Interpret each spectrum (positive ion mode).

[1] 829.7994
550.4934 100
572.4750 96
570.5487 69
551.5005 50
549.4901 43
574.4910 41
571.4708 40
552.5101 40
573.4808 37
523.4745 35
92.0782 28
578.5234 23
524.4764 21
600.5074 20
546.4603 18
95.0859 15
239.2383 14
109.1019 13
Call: By mass alone: 109.1019 C8H13+, 95.0859 C7H11+. RT = 1674 s

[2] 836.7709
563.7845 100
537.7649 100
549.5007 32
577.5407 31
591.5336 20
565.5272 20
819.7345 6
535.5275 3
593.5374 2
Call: Tentative composition C52H102NO6+. Some main peaks are unassigned, so the spectrum may be mixed. RT = 1675 s

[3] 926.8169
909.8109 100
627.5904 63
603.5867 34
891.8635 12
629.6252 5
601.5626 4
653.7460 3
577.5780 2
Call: Composition C59H108NO6+; not identified further. A better scan would help confirm this. RT = 1676 s

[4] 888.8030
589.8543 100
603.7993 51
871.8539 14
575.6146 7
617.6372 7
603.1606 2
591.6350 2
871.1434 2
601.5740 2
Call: Tentative composition C56H106NO6+. Some main peaks are unassigned, so the spectrum may be mixed. RT = 1680 s

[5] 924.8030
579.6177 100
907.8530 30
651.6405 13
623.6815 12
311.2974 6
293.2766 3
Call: Tentative composition C59H106NO6+. RT = 1680 s

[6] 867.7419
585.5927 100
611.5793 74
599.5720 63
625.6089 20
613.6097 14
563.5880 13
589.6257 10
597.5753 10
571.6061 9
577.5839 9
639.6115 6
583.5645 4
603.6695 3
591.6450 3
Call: Composition C54H100NaO6+; not identified further. A better scan would help confirm this. RT = 1682 s

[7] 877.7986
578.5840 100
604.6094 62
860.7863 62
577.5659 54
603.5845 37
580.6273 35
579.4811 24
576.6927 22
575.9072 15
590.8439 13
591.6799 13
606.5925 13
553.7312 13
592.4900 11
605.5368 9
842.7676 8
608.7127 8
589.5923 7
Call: Tentative composition C54H105N2O6+. Another ion of the same compound would help confirm this. RT = 1684 s

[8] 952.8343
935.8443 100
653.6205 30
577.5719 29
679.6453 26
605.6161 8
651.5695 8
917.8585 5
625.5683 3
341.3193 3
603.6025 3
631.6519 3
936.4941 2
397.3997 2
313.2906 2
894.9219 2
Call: Composition C61H110NO6+; not identified further. A better scan would help confirm this. Some main peaks are unassigned, so the spectrum may be mixed. RT = 1685 s

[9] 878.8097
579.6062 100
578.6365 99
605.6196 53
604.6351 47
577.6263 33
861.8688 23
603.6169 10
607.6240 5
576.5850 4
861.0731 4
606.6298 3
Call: Tentative composition C55H106NO6+. The selected precursor is its M+2 isotope peak. RT = 1693 s

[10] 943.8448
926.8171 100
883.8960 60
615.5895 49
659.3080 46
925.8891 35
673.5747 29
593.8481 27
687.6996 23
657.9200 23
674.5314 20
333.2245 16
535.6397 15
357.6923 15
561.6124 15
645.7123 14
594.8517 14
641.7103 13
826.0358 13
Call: Tentative composition C59H111N2O6+. Another ion of the same compound would help confirm this. RT = 1694 s

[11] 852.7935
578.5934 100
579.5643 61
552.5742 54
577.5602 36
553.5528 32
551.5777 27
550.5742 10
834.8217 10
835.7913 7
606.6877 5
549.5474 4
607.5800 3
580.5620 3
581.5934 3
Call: Tentative composition C53H104NO6+. The selected precursor is its M+2 isotope peak. RT = 1695 s

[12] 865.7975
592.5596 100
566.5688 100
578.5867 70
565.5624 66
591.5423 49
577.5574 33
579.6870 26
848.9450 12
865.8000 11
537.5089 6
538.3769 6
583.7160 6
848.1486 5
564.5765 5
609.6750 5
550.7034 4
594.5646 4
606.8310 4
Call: Tentative composition C53H105N2O6+. A better scan would help confirm this. RT = 1698 s

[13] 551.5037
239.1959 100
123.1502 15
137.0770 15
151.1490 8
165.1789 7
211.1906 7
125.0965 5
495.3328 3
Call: Tentative composition C35H67O4+. A better scan would help confirm this. Some main peaks are unassigned, so the spectrum may be mixed. RT = 1698 s

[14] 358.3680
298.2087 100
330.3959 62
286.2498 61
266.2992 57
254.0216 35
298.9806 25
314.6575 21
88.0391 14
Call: Tentative composition C22H48NO2+. A better scan would help confirm this. Some main peaks are unassigned, so the spectrum may be mixed. RT = 1699 s

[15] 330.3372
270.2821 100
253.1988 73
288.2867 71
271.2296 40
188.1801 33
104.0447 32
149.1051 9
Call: Tentative composition C20H44NO2+. Some main peaks are unassigned, so the spectrum may be mixed. RT = 1700 s

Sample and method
Source: Homo sapiens
Mass spectrometer: LTQ Orbitrap Velos
Time: 48 h
Strain: HEK293T
Treatment: viral protein NSP1 plasmid
Material: cells
Title: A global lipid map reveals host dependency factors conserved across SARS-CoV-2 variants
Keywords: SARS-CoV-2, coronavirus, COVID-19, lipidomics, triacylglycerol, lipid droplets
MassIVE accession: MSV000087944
